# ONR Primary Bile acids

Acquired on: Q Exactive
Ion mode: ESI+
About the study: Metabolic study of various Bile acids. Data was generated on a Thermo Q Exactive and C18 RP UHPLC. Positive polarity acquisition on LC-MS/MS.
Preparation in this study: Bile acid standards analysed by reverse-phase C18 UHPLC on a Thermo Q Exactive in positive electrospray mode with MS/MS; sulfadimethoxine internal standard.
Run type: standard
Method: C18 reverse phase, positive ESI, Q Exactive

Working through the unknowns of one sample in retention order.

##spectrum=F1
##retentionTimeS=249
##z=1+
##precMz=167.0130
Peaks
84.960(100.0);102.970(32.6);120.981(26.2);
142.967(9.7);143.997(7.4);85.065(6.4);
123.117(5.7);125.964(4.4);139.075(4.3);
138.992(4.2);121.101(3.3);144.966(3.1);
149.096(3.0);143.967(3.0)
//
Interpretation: Likely inorganic or metal-containing ion. Estimated probability 0.80.

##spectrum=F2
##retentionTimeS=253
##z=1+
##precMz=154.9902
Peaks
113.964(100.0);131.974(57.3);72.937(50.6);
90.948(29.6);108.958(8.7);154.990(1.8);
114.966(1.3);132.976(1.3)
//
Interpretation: Likely inorganic or metal-containing ion. Estimated probability 0.80.

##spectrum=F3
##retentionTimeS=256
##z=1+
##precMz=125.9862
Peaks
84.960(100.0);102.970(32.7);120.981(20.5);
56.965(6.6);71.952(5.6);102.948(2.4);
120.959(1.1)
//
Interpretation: Probably not a sample metabolite as such: calcium adduct ion, CaC3H4NO2+. Estimated probability 0.65.

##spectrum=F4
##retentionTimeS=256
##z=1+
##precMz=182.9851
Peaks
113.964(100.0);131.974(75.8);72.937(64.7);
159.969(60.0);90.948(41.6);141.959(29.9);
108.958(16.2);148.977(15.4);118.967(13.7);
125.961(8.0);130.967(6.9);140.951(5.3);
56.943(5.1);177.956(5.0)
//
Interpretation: Likely inorganic or metal-containing ion. Estimated probability 0.80.

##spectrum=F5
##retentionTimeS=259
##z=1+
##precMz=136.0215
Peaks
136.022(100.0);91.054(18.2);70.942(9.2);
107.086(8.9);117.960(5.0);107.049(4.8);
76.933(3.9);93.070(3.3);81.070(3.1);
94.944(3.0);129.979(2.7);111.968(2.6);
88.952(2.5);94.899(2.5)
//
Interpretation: No formula scored well. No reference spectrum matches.

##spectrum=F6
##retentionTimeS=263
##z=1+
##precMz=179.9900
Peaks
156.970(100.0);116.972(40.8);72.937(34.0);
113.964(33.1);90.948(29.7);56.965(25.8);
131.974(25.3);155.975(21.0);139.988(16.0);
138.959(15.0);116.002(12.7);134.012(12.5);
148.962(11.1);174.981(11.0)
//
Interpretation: Likely inorganic or metal-containing ion. Estimated probability 0.80.

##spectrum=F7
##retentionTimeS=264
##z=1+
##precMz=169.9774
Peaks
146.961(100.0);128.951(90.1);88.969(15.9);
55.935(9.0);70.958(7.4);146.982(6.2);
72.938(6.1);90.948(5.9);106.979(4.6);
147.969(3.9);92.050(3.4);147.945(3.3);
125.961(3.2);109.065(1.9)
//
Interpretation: Likely inorganic or metal-containing ion. Estimated probability 0.80.

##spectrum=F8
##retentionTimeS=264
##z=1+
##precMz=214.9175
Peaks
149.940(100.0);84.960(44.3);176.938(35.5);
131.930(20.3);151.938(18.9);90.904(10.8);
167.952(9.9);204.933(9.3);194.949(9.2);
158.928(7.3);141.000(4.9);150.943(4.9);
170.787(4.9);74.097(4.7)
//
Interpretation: Likely inorganic or metal-containing ion. Estimated probability 0.80.

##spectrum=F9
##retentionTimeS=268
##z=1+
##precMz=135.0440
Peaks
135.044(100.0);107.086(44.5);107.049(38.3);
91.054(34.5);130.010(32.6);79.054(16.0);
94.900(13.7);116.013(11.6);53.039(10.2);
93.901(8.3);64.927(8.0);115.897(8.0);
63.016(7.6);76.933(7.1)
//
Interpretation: The ion is C8H7O2+.

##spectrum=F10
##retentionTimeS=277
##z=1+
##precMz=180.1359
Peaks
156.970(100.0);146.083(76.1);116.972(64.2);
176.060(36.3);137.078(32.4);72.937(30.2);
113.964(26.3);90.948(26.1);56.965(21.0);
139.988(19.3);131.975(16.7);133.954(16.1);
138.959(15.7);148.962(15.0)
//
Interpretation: The ion is C9H19NNaO+. This ion alone may not settle the call. Some main peaks are unassigned, so the spectrum may be mixed.

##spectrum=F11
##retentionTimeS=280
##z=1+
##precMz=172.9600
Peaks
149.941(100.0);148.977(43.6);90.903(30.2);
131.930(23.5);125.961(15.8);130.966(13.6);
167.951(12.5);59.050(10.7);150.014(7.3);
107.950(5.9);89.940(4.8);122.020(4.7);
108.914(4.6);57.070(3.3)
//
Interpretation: Likely inorganic or metal-containing ion. Estimated probability 0.80.

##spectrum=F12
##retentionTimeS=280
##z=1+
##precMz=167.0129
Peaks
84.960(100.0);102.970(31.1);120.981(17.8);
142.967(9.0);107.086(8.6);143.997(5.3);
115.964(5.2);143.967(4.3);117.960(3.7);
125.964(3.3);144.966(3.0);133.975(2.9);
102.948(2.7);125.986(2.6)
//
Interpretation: Likely inorganic or metal-containing ion. Estimated probability 0.80.

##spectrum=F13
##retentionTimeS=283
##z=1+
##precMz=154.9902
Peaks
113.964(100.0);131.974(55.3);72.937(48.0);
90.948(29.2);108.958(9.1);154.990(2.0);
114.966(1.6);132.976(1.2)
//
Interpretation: Likely inorganic or metal-containing ion. Estimated probability 0.80.

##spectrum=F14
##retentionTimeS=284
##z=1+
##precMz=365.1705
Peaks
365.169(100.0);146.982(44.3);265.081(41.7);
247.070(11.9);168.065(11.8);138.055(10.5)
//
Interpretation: Likely formula C14H31O7P ([M+Na]+, ion C14H31NaO7P+). A better scan would help confirm this. Estimated probability 0.78.
Chance of each structure for C14H31O7P [M+Na]+: 33% bis(2-butoxyethyl) 2-hydroxyethyl phosphate, CCCCOCCOP(=O)(OCCO)OCCOCCCC | 67% something else
Peaks: 365.169 C14H31NaO7P+ precursor | 265.081 C8H19NaO6P+ | 247.070 C8H17NaO5P+ | 146.982 C2H5NaO4P+

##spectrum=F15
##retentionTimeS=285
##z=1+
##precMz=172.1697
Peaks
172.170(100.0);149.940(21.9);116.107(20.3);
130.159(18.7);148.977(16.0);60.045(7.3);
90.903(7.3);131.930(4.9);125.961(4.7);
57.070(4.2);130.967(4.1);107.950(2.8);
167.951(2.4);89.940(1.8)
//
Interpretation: The ion is C10H22NO+.

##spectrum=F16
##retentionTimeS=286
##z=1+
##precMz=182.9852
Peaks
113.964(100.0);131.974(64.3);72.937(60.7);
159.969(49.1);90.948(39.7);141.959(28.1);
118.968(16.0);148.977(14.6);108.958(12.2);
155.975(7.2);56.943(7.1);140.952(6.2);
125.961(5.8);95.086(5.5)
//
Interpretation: Likely inorganic or metal-containing ion. Estimated probability 0.80.

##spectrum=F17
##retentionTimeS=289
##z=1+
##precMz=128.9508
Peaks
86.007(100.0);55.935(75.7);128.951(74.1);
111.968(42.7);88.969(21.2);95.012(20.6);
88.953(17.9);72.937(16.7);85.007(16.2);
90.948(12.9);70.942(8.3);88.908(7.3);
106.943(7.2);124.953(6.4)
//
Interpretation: Likely inorganic or metal-containing ion. Estimated probability 0.80.

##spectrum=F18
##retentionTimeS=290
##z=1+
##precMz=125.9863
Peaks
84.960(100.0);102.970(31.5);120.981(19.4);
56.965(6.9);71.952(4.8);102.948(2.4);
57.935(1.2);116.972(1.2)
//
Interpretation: Probably not a sample metabolite as such: calcium adduct ion, CaC3H4NO2+. Estimated probability 0.65.

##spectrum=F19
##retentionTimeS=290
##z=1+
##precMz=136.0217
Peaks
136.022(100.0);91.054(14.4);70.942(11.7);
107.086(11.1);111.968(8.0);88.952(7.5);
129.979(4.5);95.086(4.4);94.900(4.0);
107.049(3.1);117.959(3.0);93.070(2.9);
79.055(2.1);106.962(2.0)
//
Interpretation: Tentative composition C7H6NS+. A better scan would help confirm this.

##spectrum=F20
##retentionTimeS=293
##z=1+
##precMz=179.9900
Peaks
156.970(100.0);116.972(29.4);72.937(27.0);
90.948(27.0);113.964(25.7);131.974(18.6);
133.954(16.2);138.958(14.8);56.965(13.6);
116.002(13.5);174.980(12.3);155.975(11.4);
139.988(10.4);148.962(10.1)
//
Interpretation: Likely inorganic or metal-containing ion. Estimated probability 0.80.

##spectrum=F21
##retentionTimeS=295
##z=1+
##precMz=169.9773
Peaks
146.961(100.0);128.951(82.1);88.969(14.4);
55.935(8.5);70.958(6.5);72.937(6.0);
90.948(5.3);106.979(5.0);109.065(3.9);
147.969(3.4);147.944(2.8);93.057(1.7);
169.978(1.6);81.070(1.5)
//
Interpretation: Likely inorganic or metal-containing ion. Estimated probability 0.80.

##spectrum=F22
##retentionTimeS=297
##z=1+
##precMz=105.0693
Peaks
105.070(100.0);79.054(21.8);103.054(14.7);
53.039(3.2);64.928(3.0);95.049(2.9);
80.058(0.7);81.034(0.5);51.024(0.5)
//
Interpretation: No formula scored well. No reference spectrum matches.

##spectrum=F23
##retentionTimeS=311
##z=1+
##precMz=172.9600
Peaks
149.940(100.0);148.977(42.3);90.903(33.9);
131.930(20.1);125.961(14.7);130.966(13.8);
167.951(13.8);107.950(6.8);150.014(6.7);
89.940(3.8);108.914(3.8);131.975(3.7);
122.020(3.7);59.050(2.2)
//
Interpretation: Likely inorganic or metal-containing ion. Estimated probability 0.80.

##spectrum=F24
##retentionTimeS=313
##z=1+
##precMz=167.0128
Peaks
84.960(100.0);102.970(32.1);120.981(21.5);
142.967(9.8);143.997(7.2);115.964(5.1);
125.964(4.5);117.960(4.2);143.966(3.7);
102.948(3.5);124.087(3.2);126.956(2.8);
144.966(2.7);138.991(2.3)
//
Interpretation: Likely inorganic or metal-containing ion. Estimated probability 0.80.

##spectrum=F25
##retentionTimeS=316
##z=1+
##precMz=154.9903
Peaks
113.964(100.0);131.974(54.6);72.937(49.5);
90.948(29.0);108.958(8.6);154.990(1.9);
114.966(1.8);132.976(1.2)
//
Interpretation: Likely inorganic or metal-containing ion. Estimated probability 0.80.

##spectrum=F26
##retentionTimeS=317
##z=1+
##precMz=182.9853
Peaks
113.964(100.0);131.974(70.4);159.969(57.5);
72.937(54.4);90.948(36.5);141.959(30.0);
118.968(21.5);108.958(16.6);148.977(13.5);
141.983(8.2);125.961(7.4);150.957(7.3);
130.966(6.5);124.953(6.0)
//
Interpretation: Likely inorganic or metal-containing ion. Estimated probability 0.80.

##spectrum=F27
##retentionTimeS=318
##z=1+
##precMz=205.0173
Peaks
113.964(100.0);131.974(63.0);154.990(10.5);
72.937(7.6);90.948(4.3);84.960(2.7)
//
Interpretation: Likely inorganic or metal-containing ion. Estimated probability 0.80.

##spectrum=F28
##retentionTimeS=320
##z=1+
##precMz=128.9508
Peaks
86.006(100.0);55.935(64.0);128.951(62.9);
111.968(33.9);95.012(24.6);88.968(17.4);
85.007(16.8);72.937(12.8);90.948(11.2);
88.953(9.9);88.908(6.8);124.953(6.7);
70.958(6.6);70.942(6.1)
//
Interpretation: Likely inorganic or metal-containing ion. A better scan would help confirm this. Estimated probability 0.78.

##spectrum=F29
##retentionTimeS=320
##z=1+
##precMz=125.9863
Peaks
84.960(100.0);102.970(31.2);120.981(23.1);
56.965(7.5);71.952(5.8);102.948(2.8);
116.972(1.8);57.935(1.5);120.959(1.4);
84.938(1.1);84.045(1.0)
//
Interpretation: Likely inorganic or metal-containing ion. Estimated probability 0.80.
